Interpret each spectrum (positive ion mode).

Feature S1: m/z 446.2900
strong (>30%): 121.1011 [C9H13+] 325.2519 [C23H33O+ (loss of C3H7NO4)] 93.0698 [C7H9+] 147.1168 [C11H15+] 145.1011 [C11H13+] 79.0543 [C6H7+] 371.2583 [C24H35O3+ (loss of C2H5NO2)] 95.0854 [C7H11+] 81.0700 [C6H9+] 86.0965 [C5H12N+] 133.1011
medium (5-30%): 122.1043 119.0852 [C9H11+] 107.0854 [C8H11+] 159.1169 [C12H15+] 105.0698 [C8H9+] 249.1475 [C15H21O3+ (loss of C11H19NO2)] 189.1278 [C13H17O+] 353.2467 [C24H33O2+ (loss of C2H7NO3)] 177.1274 [C12H17O+] 109.1012 [C8H13+] 83.0856 [C6H11+] 161.1322 [C12H17+] 153.0999 90.0548 [C3H8NO2+] 237.1475 [C14H21O3+] 67.0546 [C5H7+] 55.0547 [C4H7+] 137.0455 135.1166 [C10H15+] 69.0701 [C5H9+] 89.0597 91.0542 [C7H7+] 131.0851 [C10H11+] 97.0648 [C6H9O+] 94.0731
-> Ion C26H40NO5+, likely [M+H]+ of C26H39NO5; structure open. RT = 290 s

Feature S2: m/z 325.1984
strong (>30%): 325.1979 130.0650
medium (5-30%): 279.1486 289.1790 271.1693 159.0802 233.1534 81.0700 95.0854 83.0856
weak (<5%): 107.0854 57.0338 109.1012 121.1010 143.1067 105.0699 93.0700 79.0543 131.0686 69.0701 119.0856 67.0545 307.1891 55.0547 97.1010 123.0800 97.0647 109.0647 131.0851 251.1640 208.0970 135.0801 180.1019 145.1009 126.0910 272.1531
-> Ion formula probably C16H30NaO5+. This scan alone may not settle the call. RT = 287 s

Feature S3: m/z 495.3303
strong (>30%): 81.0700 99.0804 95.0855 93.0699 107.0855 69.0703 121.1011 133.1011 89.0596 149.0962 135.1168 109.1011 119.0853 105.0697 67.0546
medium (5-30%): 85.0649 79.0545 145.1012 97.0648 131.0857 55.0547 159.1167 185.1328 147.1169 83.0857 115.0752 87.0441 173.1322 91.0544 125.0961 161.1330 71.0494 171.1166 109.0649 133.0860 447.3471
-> Fragments with one fitting formula: 173.1322 C13H17+, 171.1166 C13H15+, 161.1330 C12H17+, 159.1167 C12H15+, 149.0962 C10H13O+, 147.1169 C11H15+, 145.1012 C11H13+, 135.1168 C10H15+, 131.0857 C10H11+, 125.0961 C8H13O+, 121.1011 C9H13+, 119.0853 C9H11+, 109.1011 C8H13+, 109.0649 C7H9O+, 107.0855 C8H11+, 105.0697 C8H9+, 97.0648 C6H9O+, 95.0855 C7H11+, 93.0699 C7H9+, 91.0544 C7H7+, 89.0596 C4H9O2+, 87.0441 C4H7O2+, 85.0649 C5H9O+, 83.0857 C6H11+, 81.0700 C6H9+, 79.0545 C6H7+, 71.0494 C4H7O+, 69.0703 C5H9+, 67.0546 C5H7+, 55.0547 C4H7+. No formula scored well. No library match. RT = 290 s

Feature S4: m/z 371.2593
strong (>30%): 89.0597 353.2476 [C24H33O2+ (loss of H2O)] 133.0858
medium (5-30%): 145.1011 [C11H13+] 81.0699 [C6H9+] 335.2368 [C24H31O+ (loss of 2 H2O)] 107.0854 [C8H11+] 147.1169 [C11H15+] 95.0854 [C7H11+] 133.1009 93.0698 [C7H9+] 105.0699 [C8H9+] 121.1009 [C9H13+] 131.0857 [C10H11+] 149.0963 [C10H13O+] 109.1011 [C8H13+] 119.0858 [C9H11+] 245.1525 [C16H21O2+ (loss of C8H14O)] 135.0802 [C9H11O+] 67.0543 [C5H7+] 243.1367 [C16H19O2+ (loss of C8H16O)] 135.1165 [C10H15+] 123.0804 [C8H11O+] 173.1328 [C13H17+ (loss of C11H18O3)] 177.1116 79.0542 [C6H7+] 161.1325 [C12H17+] 109.0651 [C7H9O+] 91.0539 [C7H7+] 354.2512 227.1426 [C16H19O+ (loss of C8H16O2)] 125.0956 [C8H13O+] 83.0854 [C6H11+] 69.0700 [C5H9+] 85.0646 [C5H9O+] 55.0546 [C4H7+]
-> Ion C24H35O3+, likely [M+H-2H2O]+ of C24H38O5; structure open. Likely class: Steroids and steroid derivatives. RT = 288 s

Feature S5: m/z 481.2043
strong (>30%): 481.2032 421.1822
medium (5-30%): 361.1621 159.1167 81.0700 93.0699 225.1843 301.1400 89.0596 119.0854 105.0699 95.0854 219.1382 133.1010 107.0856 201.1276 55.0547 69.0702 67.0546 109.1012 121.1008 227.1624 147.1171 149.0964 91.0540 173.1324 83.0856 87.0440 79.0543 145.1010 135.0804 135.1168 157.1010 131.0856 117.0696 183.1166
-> Precursor loses C2H4O2 to 421.1822, C6H12O6 to 301.1400, C12H20O10 to 157.1010. Fragments with one fitting formula: 173.1324 C13H17+, 159.1167 C12H15+, 157.1010 C12H13+, 149.0964 C10H13O+, 147.1171 C11H15+, 145.1010 C11H13+, 135.1168 C10H15+, 131.0856 C10H11+, 121.1008 C9H13+, 119.0854 C9H11+, 117.0696 C9H9+, 109.1012 C8H13+, 107.0856 C8H11+, 105.0699 C8H9+, 95.0854 C7H11+, 93.0699 C7H9+, 91.0540 C7H7+, 89.0596 C4H9O2+, 87.0440 C4H7O2+, 83.0856 C6H11+, 81.0700 C6H9+, 79.0543 C6H7+, 69.0702 C5H9+, 67.0546 C5H7+, 55.0547 C4H7+. Ranked ion formulas (unconfirmed): C19H33N2O12+ (score 0.17, explains 100%). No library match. RT = 292 s

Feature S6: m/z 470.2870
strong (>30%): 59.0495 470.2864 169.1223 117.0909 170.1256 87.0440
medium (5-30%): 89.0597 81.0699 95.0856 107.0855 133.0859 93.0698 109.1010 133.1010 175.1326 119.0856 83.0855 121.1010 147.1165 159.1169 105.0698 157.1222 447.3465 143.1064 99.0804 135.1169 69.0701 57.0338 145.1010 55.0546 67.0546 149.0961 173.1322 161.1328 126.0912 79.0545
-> Fragments with one fitting formula: 173.1322 C13H17+, 161.1328 C12H17+, 159.1169 C12H15+, 149.0961 C10H13O+, 147.1165 C11H15+, 145.1010 C11H13+, 135.1169 C10H15+, 121.1010 C9H13+, 119.0856 C9H11+, 109.1010 C8H13+, 107.0855 C8H11+, 105.0698 C8H9+, 95.0856 C7H11+, 93.0698 C7H9+, 89.0597 C4H9O2+, 87.0440 C4H7O2+, 83.0855 C6H11+, 81.0699 C6H9+, 79.0545 C6H7+, 69.0701 C5H9+, 67.0546 C5H7+, 59.0495 C3H7O+, 57.0338 C3H5O+, 55.0546 C4H7+. No formula scored well. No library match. RT = 289 s

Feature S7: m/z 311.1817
strong (>30%): 311.1822 [C15H28NaO5+ (precursor)] 109.1011 [C8H13+] 95.0854 [C7H11+]
medium (5-30%): 251.1617 [C13H24NaO3+ (loss of C2H4O2)] 81.0699 [C6H9+] 251.1252 [C12H20NaO4+ (loss of C3H8O)] 67.0545 [C5H7+] 275.2003 265.1780 [C14H26NaO3+ (loss of CH2O2)] 99.0804 [C6H11O+] 69.0701 [C5H9+] 107.0855 [C8H11+] 93.0697 [C7H9+] 85.0649 [C5H9O+] 133.1009 83.0855 [C6H11+] 293.2114 169.1586 [C11H21O+ (loss of C4H7NaO4)] 288.1806 113.0959 [C7H13O+ (loss of C8H15NaO4)]
weak (<5%): 55.0546 [C4H7+] 110.0711 151.1481 [C11H19+ (loss of C4H9NaO5)] 119.0856 [C9H11+ (loss of C6H17NaO5)] 121.1010 [C9H13+ (loss of C6H15NaO5)] 57.0703 [C4H9+] 79.0543 [C6H7+] 91.0543 [C7H7+] 71.0857 [C5H11+] 71.0493 [C4H7O+] 191.1412 [C11H20NaO+ (loss of C4H8O4)] 229.1771 171.1380 [C10H19O2+ (loss of C5H9NaO3)] 105.0697 [C8H9+] 135.1171 [C10H15+ (loss of C5H13NaO5)] 125.0964 [C8H13O+ (loss of C7H15NaO4)]
-> Ion C15H28NaO5+, likely [M+Na]+ of C15H28O5; structure open. This scan alone may not settle the call. RT = 289 s

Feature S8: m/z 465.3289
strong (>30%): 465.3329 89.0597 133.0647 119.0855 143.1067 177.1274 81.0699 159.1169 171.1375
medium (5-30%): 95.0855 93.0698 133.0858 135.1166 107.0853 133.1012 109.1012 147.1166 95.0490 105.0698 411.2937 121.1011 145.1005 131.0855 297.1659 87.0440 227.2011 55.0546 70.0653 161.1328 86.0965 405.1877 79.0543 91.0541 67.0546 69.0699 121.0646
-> Fragments with one fitting formula: 161.1328 C12H17+, 159.1169 C12H15+, 147.1166 C11H15+, 145.1005 C11H13+, 143.1067 C8H15O2+, 135.1166 C10H15+, 131.0855 C10H11+, 121.1011 C9H13+, 119.0855 C9H11+, 109.1012 C8H13+, 107.0853 C8H11+, 105.0698 C8H9+, 95.0855 C7H11+, 93.0698 C7H9+, 91.0541 C7H7+, 89.0597 C4H9O2+, 87.0440 C4H7O2+, 86.0965 C5H12N+, 81.0699 C6H9+, 79.0543 C6H7+, 70.0653 C4H8N+, 69.0699 C5H9+, 67.0546 C5H7+, 55.0546 C4H7+. No formula scored well. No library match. RT = 287 s

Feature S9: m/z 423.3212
strong (>30%): 127.0501 [C5H7N2O2+] 405.3114 [C24H41N2O3+ (loss of H2O)] 114.0913 [C6H12NO+] 131.1178 [C6H15N2O+] 257.1897 130.0650 [C9H8N+] 81.0448 [C4H5N2+] 240.2320 [C15H30NO+ (loss of C9H13NO3)] 157.0971 [C7H13N2O2+] 81.0699 [C6H9+] 115.0865 [C5H11N2O+]
medium (5-30%): 95.0854 [C7H11+] 387.2999 [C24H39N2O2+ (loss of 2 H2O)] 168.1018 [C9H14NO2+] 67.0545 [C5H7+] 229.1948 [C17H25+ (loss of C7H18N2O4)] 69.0701 [C5H9+] 93.0698 [C7H9+] 107.0854 [C8H11+] 109.1012 [C8H13+] 131.0853 [C10H11+] 121.1010 [C9H13+] 99.0803 [C6H11O+] 133.1010 371.2579 72.0810 [C4H10N+] 159.1168 [C12H15+] 377.2799 [C22H37N2O3+ (loss of C2H6O)] 145.1010 [C11H13+] 131.0686 180.1016 [C10H14NO2+] 105.0697 [C8H9+] 119.0854 [C9H11+] 91.0541 [C7H7+] 79.0543 [C6H7+] 187.1115 [C13H15O+]
-> Ion C24H43N2O4+, likely [M+H]+ of C24H42N2O4; structure open. RT = 293 s

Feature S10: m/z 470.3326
strong (>30%): 59.0496 [C3H7O+] 117.0909 [C6H13O2+]
medium (5-30%): 87.0441 [C4H7O2+] 175.1329 [C9H19O3+] 157.1223 [C9H17O2+] 57.0339 [C3H5O+] 89.0596 [C4H9O2+]
weak (<5%): 81.0700 [C6H9+] 447.3474 95.0854 [C7H11+] 233.1748 99.0803 93.0699 121.1011 107.0855 115.0753 169.1225 69.0702 147.1165 109.1013 133.1010 135.1166 133.0860 159.1168 170.1258 145.1012 119.0854 349.1617
-> Ion formula probably C22H48NO9+. RT = 291 s

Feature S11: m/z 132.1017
strong (>30%): 86.0964 [C5H12N+ (loss of CH2O2)]
medium (5-30%): 88.0231 69.0701 [C5H9+ (loss of CH5NO2)] 79.0179
weak (<5%): 97.0283 122.0191 56.9652 87.0996 60.0447 114.0913 132.1017 [C6H14NO2+ (precursor)]
-> Tentatively Leucine, CC(C)CC(N)C(=O)O or a related isomer (C6H13NO2, [M+H]+). Likely class: Carboxylic acids and derivatives. RT = 287 s.
Possible structures for C6H13NO2 [M+H]+ (probability): Leucine, CC(C)CC(N)C(=O)O, p=0.50; Isoleucine, CCC(C)C(N)C(=O)O, p=0.08; Norleucine, CCCCC(N)C(=O)O, p=0.03; not listed, p=0.39

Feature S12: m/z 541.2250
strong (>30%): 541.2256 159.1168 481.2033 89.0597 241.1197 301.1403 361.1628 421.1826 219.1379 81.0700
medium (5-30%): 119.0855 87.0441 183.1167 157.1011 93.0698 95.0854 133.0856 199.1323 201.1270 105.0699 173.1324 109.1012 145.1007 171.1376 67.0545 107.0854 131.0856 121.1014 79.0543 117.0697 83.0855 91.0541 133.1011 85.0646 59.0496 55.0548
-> Precursor loses C2H4O2 to 481.2033, C6H12O6 to 361.1628. Fragments with one fitting formula: 173.1324 C13H17+, 159.1168 C12H15+, 157.1011 C12H13+, 145.1007 C11H13+, 131.0856 C10H11+, 121.1014 C9H13+, 119.0855 C9H11+, 117.0697 C9H9+, 109.1012 C8H13+, 107.0854 C8H11+, 105.0699 C8H9+, 95.0854 C7H11+, 93.0698 C7H9+, 91.0541 C7H7+, 89.0597 C4H9O2+, 87.0441 C4H7O2+, 83.0855 C6H11+, 81.0700 C6H9+, 79.0543 C6H7+, 67.0545 C5H7+, 59.0496 C3H7O+, 55.0548 C4H7+. No formula scored well. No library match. RT = 288 s

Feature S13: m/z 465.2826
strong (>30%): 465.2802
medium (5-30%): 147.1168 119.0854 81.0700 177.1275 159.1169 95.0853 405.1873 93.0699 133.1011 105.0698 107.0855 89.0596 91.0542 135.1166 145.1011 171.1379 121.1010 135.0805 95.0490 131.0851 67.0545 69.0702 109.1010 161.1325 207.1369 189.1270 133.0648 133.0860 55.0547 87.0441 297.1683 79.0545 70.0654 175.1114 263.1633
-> Fragments with one fitting formula: 161.1325 C12H17+, 159.1169 C12H15+, 147.1168 C11H15+, 145.1011 C11H13+, 135.1166 C10H15+, 135.0805 C9H11O+, 131.0851 C10H11+, 121.1010 C9H13+, 119.0854 C9H11+, 109.1010 C8H13+, 107.0855 C8H11+, 105.0698 C8H9+, 95.0853 C7H11+, 93.0699 C7H9+, 91.0542 C7H7+, 89.0596 C4H9O2+, 87.0441 C4H7O2+, 81.0700 C6H9+, 79.0545 C6H7+, 70.0654 C4H8N+, 69.0702 C5H9+, 67.0545 C5H7+, 55.0547 C4H7+. No formula scored well. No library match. RT = 289 s

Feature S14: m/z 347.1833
strong (>30%): 347.1830 [C20H27O5+ (precursor)] 113.0596 [C6H9O2+]
medium (5-30%): 151.1117 [C10H15O+ (loss of C10H12O4)] 93.0698 [C7H9+] 95.0854 [C7H11+] 107.0855 [C8H11+] 81.0699 [C6H9+] 149.1322 [C11H17+ (loss of C9H10O5)] 311.1624 [C20H23O3+ (loss of 2 H2O)] 329.1744 [C20H25O4+ (loss of H2O)] 109.1011 [C8H13+] 121.1012 [C9H13+] 83.0856 [C6H11+] 67.0545 [C5H7+] 133.1012 123.1168 [C9H15+] 135.1163 [C10H15+] 211.1331 [C12H19O3+ (loss of C8H8O2)] 119.0855 [C9H11+] 79.0542 [C6H7+] 126.0913 109.0647 [C7H9O+] 69.0702 [C5H9+] 147.0804 [C10H11O+] 149.0957 [C10H13O+ (loss of C10H14O4)]
weak (<5%): 105.0694 [C8H9+] 55.0547 [C4H7+] 227.1070 [C15H15O2+ (loss of C5H12O3)] 329.2468 86.0965 91.0542 [C7H7+] 95.0490 [C6H7O+] 97.0646 [C6H9O+] 145.1011 [C11H13+] 222.1126 84.0807
-> Ion formula probably C20H27O5+. RT = 288 s

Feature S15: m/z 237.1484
strong (>30%): 177.1273 [C12H17O+ (loss of C2H4O2)]
medium (5-30%): 93.0699 [C7H9+ (loss of C7H12O3)] 159.1169 [C12H15+ (loss of C2H6O3)] 135.1167 [C10H15+ (loss of C4H6O3)] 107.0855 [C8H11+ (loss of C6H10O3)] 119.0855 [C9H11+ (loss of C5H10O3)] 135.0804 [C9H11O+ (loss of C5H10O2)] 131.0854 [C10H11+ (loss of C4H10O3)] 105.0698 [C8H9+ (loss of C6H12O3)] 237.1478 [C14H21O3+ (precursor)] 117.0698 [C9H9+ (loss of C5H12O3)] 121.0647 [C8H9O+ (loss of C6H12O2)] 133.1011 91.0541 [C7H7+ (loss of C7H14O3)] 79.0543 [C6H7+ (loss of C8H14O3)] 81.0700 [C6H9+ (loss of C8H12O3)]
weak (<5%): 121.1011 [C9H13+ (loss of C5H8O3)] 67.0545 [C5H7+ (loss of C9H14O3)] 69.0701 [C5H9+ (loss of C9H12O3)] 57.0339 [C3H5O+ (loss of C11H16O2)] 95.0855 [C7H11+ (loss of C7H10O3)] 95.0490 178.1311 109.0647 55.0547 144.0932 209.1653 71.0493 56.9652 123.0805 195.1504 149.0961 116.9859 149.1322
-> Ion C14H21O3+, likely [M+H]+ of C14H20O3; structure open. RT = 289 s

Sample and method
Source: Homo sapiens
MS platform: Q Exactive
Study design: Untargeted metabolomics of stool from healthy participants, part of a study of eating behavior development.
Material: stool
Method: C18 RP-UHPLC, Q Exactive, positive mode
Clinical group: healthy
Extract: ethanol-water (9:1)
Dataset: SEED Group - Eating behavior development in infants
